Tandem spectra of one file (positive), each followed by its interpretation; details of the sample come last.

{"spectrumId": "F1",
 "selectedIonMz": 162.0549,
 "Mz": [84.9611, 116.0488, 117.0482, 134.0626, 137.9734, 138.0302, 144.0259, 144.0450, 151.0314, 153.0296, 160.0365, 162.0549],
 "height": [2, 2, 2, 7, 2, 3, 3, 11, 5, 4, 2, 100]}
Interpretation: The ion is C9H8NO2+. Possibly formed in the source. RT = 1.5 min

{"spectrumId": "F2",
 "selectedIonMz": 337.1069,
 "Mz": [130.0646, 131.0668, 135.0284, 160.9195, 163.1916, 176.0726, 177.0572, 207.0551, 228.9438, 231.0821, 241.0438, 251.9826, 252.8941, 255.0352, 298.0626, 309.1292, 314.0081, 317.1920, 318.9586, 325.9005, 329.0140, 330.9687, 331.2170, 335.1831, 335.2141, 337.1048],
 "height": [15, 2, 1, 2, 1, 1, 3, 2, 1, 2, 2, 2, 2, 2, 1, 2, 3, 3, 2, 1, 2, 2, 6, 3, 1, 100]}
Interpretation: Tentative composition C18H18NaO5+. This ion alone may not settle the call. RT = 1.1 min

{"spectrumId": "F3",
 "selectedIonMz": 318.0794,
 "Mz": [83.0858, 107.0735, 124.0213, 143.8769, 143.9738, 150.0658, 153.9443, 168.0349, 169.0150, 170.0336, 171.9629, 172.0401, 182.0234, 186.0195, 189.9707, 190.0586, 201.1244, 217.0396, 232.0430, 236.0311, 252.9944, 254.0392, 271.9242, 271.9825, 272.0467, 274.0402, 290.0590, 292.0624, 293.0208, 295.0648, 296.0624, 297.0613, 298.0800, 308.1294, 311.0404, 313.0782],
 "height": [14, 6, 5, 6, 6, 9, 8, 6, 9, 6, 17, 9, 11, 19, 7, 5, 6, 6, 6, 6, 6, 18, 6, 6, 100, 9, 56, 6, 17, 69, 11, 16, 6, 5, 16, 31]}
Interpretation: Fragments with one fitting formula: 83.0858 C6H11+. No formula scored well. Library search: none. RT = 0.9 min

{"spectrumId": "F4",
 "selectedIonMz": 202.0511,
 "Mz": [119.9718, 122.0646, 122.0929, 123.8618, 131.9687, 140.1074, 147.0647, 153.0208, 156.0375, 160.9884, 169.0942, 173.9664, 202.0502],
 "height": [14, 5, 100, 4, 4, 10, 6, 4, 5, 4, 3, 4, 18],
 "assignment": ["", "C4H12NOS+ (C2HNaO2 lost)", "C6H13NNa+ (SO3 lost)", "", "", "", "", "", "", "", "", "", "precursor"]}
Interpretation: [M+Na]+ of C6H13NO3S, probably Cyclamate, O=S(=O)(O)NC1CCCCC1. Class: Organic sulfuric acids and derivatives. A better scan would help confirm this. Confidence 0.86. RT = 0.8 min.
Chance of each structure for C6H13NO3S [M+Na]+: Cyclamate, O=S(=O)(O)NC1CCCCC1 86% | none of these 14%

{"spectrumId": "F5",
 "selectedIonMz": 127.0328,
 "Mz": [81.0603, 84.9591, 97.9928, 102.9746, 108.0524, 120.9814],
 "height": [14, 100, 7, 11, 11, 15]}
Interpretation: Reads as inorganic or metal-containing ion. Confidence 0.80. RT = 1.4 min

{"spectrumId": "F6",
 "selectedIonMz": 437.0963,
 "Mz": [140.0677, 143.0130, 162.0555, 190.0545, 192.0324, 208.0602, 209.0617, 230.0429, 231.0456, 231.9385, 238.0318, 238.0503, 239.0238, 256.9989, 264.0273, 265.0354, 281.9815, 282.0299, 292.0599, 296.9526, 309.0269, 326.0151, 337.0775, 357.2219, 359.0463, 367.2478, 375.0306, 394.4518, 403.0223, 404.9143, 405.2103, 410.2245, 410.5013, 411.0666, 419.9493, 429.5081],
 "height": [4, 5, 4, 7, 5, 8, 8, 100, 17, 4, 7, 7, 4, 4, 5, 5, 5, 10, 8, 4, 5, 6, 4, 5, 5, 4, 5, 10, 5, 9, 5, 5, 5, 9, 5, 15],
 "assignment": ["", "", "C9H8NO2+", "", "", "C10H10NO4+", "", "C10H9NNaO4+", "", "", "C8H9NNaO6+ (C12H9NO2 lost)", "C14H8NO3+ (C6H10NNaO5 lost)", "", "", "", "C12H9O7+ (C8H9N2NaO lost)", "", "", "", "", "", "", "", "", "C14H12N2NaO8+ (C6H6 lost)", "", "", "", "", "", "", "", "", "", "", ""]}
Interpretation: Tentative composition C20H18N2NaO8+. A better scan would help confirm this. Confidence 0.85. RT = 1.5 min

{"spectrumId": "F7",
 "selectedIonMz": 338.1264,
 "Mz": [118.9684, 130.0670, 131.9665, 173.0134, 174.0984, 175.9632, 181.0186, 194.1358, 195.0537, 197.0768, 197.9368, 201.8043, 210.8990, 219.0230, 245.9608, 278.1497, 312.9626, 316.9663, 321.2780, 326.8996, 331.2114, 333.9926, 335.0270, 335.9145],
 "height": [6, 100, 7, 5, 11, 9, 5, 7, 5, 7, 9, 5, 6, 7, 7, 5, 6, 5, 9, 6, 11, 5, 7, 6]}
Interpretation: Tentative composition C16H20NO7+. A better scan would help confirm this. RT = 1.1 min

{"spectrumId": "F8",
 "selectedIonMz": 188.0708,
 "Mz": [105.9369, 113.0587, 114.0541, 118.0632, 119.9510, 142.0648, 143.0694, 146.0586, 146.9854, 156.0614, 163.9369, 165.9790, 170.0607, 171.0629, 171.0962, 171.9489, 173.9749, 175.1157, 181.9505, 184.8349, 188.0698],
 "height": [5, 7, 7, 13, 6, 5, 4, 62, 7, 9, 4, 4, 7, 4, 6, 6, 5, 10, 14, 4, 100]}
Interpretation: The ion is C11H10NO2+. RT = 0.9 min

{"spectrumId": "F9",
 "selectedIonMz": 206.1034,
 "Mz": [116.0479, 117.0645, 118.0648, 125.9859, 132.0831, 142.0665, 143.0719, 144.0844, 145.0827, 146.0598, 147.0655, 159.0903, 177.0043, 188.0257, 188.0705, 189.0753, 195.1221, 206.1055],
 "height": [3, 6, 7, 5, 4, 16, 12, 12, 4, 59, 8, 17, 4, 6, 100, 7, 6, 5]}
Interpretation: No formula scored well. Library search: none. RT = 0.9 min

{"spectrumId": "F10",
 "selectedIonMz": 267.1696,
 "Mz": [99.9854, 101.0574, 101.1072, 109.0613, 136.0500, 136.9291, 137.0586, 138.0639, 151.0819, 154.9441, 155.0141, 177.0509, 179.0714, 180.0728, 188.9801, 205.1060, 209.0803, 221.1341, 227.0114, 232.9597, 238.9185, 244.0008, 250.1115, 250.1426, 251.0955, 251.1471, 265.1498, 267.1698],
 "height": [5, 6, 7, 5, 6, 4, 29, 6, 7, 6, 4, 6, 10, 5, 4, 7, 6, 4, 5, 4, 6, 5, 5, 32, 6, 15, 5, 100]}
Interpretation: The ion is C14H23N2O3+. A better scan would help confirm this. RT = 1.0 min

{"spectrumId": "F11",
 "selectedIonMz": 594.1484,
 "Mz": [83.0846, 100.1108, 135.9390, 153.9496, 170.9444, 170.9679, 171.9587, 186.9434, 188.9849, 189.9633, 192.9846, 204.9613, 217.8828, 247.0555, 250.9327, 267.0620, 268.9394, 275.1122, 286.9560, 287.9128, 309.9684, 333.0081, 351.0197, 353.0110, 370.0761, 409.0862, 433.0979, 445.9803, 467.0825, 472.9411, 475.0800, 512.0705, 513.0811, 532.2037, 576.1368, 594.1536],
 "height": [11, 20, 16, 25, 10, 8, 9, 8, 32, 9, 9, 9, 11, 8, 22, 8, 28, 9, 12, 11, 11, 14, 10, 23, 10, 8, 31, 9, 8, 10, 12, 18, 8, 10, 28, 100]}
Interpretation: Precursor loses H2O to 576.1368. Fragments with one fitting formula: 83.0846 C6H11+. Ranked ion formulas (unconfirmed): C29H34Cl2NO6S+ 0.09. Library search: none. RT = 0.9 min

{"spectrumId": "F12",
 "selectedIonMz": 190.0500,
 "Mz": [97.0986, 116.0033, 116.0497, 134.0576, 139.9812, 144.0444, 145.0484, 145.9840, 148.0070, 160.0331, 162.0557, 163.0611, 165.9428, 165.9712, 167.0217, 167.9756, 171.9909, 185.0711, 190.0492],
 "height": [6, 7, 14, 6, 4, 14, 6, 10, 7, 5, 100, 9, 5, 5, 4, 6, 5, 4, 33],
 "assignment": ["", "", "C8H6N+ (C2H2O3 lost)", "", "", "C9H6NO+ (CH2O2 lost)", "", "", "", "", "C9H8NO2+ (CO lost)", "", "", "", "", "", "", "", "precursor"]}
Interpretation: C10H8NO3+; most likely C10H7NO3 as [M+H]+. No structure assigned. A better scan would help confirm this. Confidence 0.93. RT = 1.5 min.
Chance of each structure for C10H7NO3 [M+H]+: Kynurenic acid, O=C(O)c1cc(=O)c2ccccc2[nH]1 45% | 8-hydroxy-2-quinolinecarboxylic acid, O=C(O)c1ccc2cccc(O)c2n1 6% | none of these 49%

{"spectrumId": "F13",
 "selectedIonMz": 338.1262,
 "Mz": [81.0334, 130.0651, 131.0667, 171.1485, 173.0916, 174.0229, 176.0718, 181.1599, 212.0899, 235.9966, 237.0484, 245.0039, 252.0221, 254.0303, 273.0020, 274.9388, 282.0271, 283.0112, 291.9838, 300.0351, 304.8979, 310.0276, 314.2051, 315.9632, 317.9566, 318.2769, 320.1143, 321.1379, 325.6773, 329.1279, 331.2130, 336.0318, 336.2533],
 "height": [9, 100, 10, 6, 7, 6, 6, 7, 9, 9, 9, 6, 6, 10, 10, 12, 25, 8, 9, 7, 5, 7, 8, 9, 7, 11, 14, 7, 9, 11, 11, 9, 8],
 "assignment": ["C5H5O+", "C9H8N+", "", "", "", "", "C10H10NO2+ (C6H10O5 lost)", "", "", "", "", "", "", "C10H8NO7+ (C6H12 lost)", "", "", "", "", "", "", "", "", "", "", "", "", "C16H18NO6+ (H2O lost)", "", "", "", "", "", ""]}
Interpretation: C16H20NO7+; most likely C16H19NO7 as [M+H]+. No structure assigned. A better scan would help confirm this. Confidence 0.73. RT = 1.6 min.
Chance of each structure for C16H19NO7 [M+H]+: 1-DL-(Indole-3-acetyl)-myo-inositol, O=C(Cc1c[nH]c2ccccc12)OC1C(O)C(O)C(O)C(O)C1O 19% | Iaa-glucose, O=C(Cc1c[nH]c2ccccc12)OC1OC(CO)C(O)C(O)C1O 11% | none of these 70%

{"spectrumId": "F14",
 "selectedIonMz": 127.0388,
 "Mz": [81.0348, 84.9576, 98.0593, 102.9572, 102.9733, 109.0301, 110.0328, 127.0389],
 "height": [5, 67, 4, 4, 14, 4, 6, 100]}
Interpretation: Tentative composition C6H7O3+. RT = 0.7 min

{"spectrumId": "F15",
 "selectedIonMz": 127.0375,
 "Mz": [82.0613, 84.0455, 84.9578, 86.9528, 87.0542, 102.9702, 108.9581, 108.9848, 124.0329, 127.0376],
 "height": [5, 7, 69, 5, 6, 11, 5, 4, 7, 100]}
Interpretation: No formula scored well. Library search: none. RT = 1.5 min

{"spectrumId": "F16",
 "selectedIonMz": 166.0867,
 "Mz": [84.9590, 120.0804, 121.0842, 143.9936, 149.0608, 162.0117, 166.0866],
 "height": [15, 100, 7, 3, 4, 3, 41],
 "assignment": ["", "C8H10N+ phenylalanine immonium", "", "", "C9H9O2+ (NH3 lost)", "", "precursor"]}
Interpretation: [M+H]+ of C9H11NO2, probably Phenylalanine, NC(Cc1ccccc1)C(=O)O. A better scan would help confirm this. Confidence 0.84. RT = 0.5 min.
Chance of each structure for C9H11NO2 [M+H]+: Phenylalanine, NC(Cc1ccccc1)C(=O)O 84% | none of these 16%

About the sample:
Organism or sample type: Homo sapiens
MS platform: impact
Extract: ethanol-water (9:1)
Clinical group: healthy
Material: feces
Method: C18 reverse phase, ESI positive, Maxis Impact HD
Time: day 18
Study: Malawi Legume Study
Tags: Stool, metabolomics
